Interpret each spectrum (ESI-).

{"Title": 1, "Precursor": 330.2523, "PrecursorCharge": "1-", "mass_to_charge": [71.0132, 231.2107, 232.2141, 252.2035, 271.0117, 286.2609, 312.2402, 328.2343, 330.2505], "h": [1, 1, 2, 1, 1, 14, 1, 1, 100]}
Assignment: Neutral losses: CO2 to 286.2609. Best ion formula, uncertain: C22H33O2-. What was isolated is the M+1 isotope of that ion. Retention 10.4 min. Energy setting: 35.

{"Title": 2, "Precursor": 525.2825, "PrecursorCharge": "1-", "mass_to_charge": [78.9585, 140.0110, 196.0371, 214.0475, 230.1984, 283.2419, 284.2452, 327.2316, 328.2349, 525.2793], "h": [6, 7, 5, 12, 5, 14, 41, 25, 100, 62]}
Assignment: The ion is C27H43NO7P-. What was isolated is the M+1 isotope of that ion. Retention 10.8 min. Energy setting: 35.

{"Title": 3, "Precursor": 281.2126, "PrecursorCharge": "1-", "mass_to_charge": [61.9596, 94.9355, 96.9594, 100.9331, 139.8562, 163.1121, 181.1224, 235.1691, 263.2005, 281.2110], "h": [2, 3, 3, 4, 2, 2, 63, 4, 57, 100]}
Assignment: Neutral losses: H2O to 263.2005. Likely the lipid FA 17:2;O (C17H30O3, [M-H]-). Estimated probability 0.82. Retention 10.2 min. Energy setting: 35.

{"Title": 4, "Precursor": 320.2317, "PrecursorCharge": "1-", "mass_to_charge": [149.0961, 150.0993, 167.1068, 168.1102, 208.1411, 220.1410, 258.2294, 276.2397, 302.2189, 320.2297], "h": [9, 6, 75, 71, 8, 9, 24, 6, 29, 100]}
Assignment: Neutral losses: H2O to 302.2189. The ion is C20H31O3-. What was isolated is the M+1 isotope of that ion. Retention 10.5 min. Energy setting: 35.

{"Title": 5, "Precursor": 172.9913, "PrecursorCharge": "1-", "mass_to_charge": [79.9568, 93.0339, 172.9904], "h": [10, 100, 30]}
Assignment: Neutral losses: SO3 to 93.0339. Tentatively Phenylsulfate, O=S(=O)(O)Oc1ccccc1 or a related isomer (C6H6O4S, [M-H]-). Estimated probability 0.64. Retention 10.7 min. Energy setting: 35.
Chance of each structure for C6H6O4S [M-H]-: Phenylsulfate, O=S(=O)(O)Oc1ccccc1: 45% | not listed: 55%

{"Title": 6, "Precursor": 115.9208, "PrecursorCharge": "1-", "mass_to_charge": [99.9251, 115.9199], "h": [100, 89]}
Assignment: Reads as inorganic or metal-containing ion. This scan alone may not settle the call. Estimated probability 0.78. Retention 10.3 min. Energy setting: 35.

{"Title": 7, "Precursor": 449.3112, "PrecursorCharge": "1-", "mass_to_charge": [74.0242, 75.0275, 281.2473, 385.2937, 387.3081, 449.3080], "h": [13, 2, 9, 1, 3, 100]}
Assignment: Likely Glycoursodeoxycholic acid, CC(CCC(=O)NCC(=O)O)C1CCC2C3C(O)CC4CC(O)CCC4(C)C3CCC12C or a close isomer (C26H43NO5, [M-H]-). What was isolated is the M+1 isotope of that ion. Estimated probability 0.88. Retention 10.2 min. Energy setting: 35.

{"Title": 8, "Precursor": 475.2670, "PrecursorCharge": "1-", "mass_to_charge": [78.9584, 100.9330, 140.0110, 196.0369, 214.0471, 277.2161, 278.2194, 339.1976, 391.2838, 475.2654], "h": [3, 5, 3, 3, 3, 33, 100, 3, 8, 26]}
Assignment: The ion is C23H41NO7P-. What was isolated is the M+1 isotope of that ion. Retention 10.5 min. Energy setting: 35.

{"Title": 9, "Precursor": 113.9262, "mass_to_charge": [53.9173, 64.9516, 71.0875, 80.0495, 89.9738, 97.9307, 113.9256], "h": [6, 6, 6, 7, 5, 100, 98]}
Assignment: Reads as inorganic or metal-containing ion. Estimated probability 0.65. Retention 10.3 min. Energy setting: 35.

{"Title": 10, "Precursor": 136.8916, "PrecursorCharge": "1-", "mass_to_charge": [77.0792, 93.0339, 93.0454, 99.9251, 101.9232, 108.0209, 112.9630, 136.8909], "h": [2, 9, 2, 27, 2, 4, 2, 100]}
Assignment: Not annotated. Retention 10.7 min. Energy setting: 35.

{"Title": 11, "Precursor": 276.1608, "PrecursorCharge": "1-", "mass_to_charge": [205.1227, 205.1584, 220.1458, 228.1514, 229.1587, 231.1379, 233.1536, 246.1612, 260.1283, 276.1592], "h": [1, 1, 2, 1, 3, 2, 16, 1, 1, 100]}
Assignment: Neutral losses: HNCO to 233.1536, CH3NO to 231.1379. Likely 2,6-ditert-butyl-4-[(E)-2-nitroethenyl]phenol, CC(C)(C)c1cc(C=C[N+](=O)[O-])cc(C(C)(C)C)c1O (C16H23NO3, [M-H]-). Estimated probability 0.74. Retention 10.5 min. Energy setting: 35.
Chance of each structure for C16H23NO3 [M-H]-: 2,6-ditert-butyl-4-[(E)-2-nitroethenyl]phenol, CC(C)(C)c1cc(C=C[N+](=O)[O-])cc(C(C)(C)C)c1O: 74% | not listed: 26%

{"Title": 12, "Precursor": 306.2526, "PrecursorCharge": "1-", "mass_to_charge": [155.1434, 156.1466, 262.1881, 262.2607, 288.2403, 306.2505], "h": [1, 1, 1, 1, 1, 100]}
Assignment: Neutral losses: H2O to 288.2403, CO2 to 262.2607. The ion is C20H33O2-. What was isolated is the M+1 isotope of that ion. Retention 10.7 min. Energy setting: 35.

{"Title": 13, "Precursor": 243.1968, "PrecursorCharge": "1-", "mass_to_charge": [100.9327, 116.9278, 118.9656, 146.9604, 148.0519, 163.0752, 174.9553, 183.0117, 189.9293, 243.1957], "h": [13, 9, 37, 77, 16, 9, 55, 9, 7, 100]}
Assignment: Best ion formula, uncertain: C14H27O3-. This scan alone may not settle the call. Some main peaks are unassigned, so the spectrum may be mixed. Retention 10.6 min. Energy setting: 35.

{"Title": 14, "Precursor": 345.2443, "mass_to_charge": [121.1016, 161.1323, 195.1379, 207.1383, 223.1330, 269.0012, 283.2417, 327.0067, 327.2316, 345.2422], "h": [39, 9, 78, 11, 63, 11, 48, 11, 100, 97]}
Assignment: Neutral losses: H2O to 327.2316. Likely the lipid FA 22:5;O (C22H34O3, [M-H]-). Estimated probability 0.90. Retention 10.6 min. Energy setting: 35.

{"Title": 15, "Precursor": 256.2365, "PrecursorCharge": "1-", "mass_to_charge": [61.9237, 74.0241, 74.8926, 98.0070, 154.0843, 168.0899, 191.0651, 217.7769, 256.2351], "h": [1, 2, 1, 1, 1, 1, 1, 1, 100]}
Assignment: Best ion formula, uncertain: C16H31O2-. What was isolated is the M+1 isotope of that ion. Retention 10.8 min. Energy setting: 35.

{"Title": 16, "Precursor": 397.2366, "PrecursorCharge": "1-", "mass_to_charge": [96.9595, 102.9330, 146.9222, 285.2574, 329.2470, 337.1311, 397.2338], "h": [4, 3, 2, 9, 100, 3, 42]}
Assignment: Likely the lipid FA 22:5 (C22H34O2, [M-H+HCOONa]-). This ion alone may not settle the call. Estimated probability 0.70. Retention 10.5 min. Energy setting: 35.

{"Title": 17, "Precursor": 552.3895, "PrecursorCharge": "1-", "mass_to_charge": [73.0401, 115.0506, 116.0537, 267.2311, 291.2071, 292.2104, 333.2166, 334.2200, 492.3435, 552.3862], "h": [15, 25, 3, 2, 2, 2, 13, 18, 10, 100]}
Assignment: Likely Antioxidant 1024, CC(C)(C)c1cc(CCC(=O)NNC(=O)CCc2cc(C(C)(C)C)c(O)c(C(C)(C)C)c2)cc(C(C)(C)C)c1O (C34H52N2O4, [M-H]-). Likely class: Benzene and substituted derivatives. What was isolated is the M+1 isotope of that ion. Estimated probability 0.75. Retention 10.7 min. Energy setting: 35.

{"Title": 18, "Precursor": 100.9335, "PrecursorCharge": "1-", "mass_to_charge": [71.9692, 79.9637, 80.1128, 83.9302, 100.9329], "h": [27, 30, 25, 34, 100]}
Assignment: Reads as inorganic or metal-containing ion. Estimated probability 0.65. Retention 10.5 min. Energy setting: 35.

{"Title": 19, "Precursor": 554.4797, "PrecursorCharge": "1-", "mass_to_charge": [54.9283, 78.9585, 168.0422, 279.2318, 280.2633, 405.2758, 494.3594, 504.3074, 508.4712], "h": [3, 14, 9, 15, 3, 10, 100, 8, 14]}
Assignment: Neutral losses: CH2O2 to 508.4712. The ion is C33H64NO5-. Some main peaks are unassigned, so the spectrum may be mixed. Retention 10.8 min. Energy setting: 35.

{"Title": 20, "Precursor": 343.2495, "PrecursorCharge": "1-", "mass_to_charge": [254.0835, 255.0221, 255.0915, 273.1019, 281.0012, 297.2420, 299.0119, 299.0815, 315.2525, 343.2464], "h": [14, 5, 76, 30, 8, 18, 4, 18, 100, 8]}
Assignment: Neutral losses: CO to 315.2525, CH2O2 to 297.2420. The ion is C19H35O5-. Some main peaks are unassigned, so the spectrum may be mixed. Retention 10.2 min. Energy setting: 35.

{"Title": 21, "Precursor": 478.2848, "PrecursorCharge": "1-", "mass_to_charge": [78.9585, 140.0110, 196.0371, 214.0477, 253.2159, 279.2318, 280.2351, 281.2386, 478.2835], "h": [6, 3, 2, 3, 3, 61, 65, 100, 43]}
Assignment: Likely the lipid LPE 18:2 (C23H44NO7P, [M-H]-). What was isolated is the M+2 isotope of that ion. Estimated probability 0.82. Retention 10.8 min. Energy setting: 35.

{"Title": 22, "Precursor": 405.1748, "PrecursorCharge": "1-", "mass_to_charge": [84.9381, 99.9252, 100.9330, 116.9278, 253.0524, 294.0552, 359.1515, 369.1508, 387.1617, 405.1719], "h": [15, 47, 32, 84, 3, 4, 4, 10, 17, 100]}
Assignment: Neutral losses: H2O to 387.1617, 2 H2O to 369.1508. Retention 10.7 min. Energy setting: 35.

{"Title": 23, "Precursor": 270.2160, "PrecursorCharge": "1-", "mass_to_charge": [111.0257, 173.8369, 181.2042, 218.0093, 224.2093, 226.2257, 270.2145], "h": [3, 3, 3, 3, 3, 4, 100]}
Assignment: Neutral losses: CH2O2 to 224.2093. The ion is C16H29O3-. What was isolated is the M+1 isotope of that ion. Retention 10.4 min. Energy setting: 35.

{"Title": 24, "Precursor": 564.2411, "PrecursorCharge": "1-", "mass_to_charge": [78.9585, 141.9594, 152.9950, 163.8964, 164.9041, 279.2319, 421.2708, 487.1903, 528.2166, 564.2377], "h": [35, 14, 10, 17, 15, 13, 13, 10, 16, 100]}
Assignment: Neutral losses: 2 H2O to 528.2166. Retention 10.6 min. Energy setting: 35.

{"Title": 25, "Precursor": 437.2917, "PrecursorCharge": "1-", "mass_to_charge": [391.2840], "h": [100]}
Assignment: Neutral losses: CH2O2 to 391.2840. The ion is C25H41O6-. This scan alone may not settle the call. Estimated probability 0.96. Retention 10.6 min. Energy setting: 35.

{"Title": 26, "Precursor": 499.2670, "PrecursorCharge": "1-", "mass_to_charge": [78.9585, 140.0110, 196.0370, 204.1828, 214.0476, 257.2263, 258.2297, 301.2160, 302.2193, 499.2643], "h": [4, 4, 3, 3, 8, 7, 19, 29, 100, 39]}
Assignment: The ion is C25H41NO7P-. What was isolated is the M+1 isotope of that ion. Retention 10.5 min. Energy setting: 35.

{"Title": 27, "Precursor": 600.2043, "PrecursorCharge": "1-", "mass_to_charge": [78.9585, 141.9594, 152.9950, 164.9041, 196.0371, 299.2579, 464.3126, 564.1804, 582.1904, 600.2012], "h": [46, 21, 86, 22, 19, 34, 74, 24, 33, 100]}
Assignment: Neutral losses: H2O to 582.1904, 2 H2O to 564.1804. Retention 10.8 min. Energy setting: 35.

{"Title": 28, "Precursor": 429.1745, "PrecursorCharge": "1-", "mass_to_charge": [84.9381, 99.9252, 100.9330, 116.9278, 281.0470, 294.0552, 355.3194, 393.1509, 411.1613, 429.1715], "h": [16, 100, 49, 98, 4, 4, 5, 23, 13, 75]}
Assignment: Neutral losses: H2O to 411.1613, 2 H2O to 393.1509. Retention 10.5 min. Energy setting: 35.

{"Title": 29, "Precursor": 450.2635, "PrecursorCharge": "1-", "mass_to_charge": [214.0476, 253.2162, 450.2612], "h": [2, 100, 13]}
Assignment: Tentatively the lipid LPE 16:1 (C21H42NO7P, [M-H]-). Estimated probability 0.64. Retention 10.6 min. Energy setting: 35.

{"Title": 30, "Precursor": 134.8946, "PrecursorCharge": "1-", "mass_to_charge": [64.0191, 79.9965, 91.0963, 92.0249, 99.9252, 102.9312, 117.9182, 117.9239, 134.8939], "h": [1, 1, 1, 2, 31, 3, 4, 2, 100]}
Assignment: Reads as inorganic or metal-containing ion. Estimated probability 0.80. Retention 10.7 min. Energy setting: 35.

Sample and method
Sample origin: Homo sapiens
Acquired on: Thermo Fusion Tribrid Orbitrap
Preparation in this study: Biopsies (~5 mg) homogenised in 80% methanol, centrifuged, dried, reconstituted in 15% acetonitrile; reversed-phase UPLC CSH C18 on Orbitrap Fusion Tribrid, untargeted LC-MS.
Treatment: none (non-IBD control)
Clinical group: non-IBD control
Material: colon biopsy
Sample: sample source: Biopsy; factor: Control
Title: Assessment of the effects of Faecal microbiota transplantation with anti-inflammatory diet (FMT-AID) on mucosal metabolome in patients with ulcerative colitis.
